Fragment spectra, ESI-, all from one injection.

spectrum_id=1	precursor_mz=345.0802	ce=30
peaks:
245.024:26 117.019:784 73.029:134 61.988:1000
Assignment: Ion formula probably C12H18NaO10-. This ion alone may not settle the call. Much of the strong signal is not assigned to this ion. The spectrum may be mixed. tR 1.5 min.

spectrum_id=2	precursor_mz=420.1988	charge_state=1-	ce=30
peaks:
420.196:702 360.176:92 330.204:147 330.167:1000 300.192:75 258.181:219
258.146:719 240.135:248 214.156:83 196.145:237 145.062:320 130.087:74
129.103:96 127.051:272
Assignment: Ion formula probably C17H30N3O9-. tR 1.5 min.
Annotated peaks: 127.051 = C5H7N2O2-; 129.103 = C6H13N2O-; 130.087 = C6H12NO2-; 145.062 = C5H9N2O3-; 196.145 = C10H18N3O-; 214.156 = C10H20N3O2-; 240.135 = C11H18N3O3-; 258.146 = C11H20N3O4-; 300.192 = C14H26N3O4-; 330.167 = C14H24N3O6- loss of C3H6O3; 330.204 = C15H28N3O5- loss of C2H2O4; 360.176 = C15H26N3O7- loss of C2H4O2; 420.196 = C17H30N3O9- (precursor)

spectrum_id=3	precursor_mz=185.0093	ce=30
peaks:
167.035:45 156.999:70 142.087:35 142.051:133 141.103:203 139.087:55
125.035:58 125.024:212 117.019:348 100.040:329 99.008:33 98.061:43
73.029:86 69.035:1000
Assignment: Ion formula C7H5O6-; adduct and structure open. A better scan would help confirm this. The spectrum may be mixed. tR 1.5 min.
Annotated peaks: 69.035 = C4H5O-

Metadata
Mass spectrometer: Thermo Scientific Q Exactive Plus
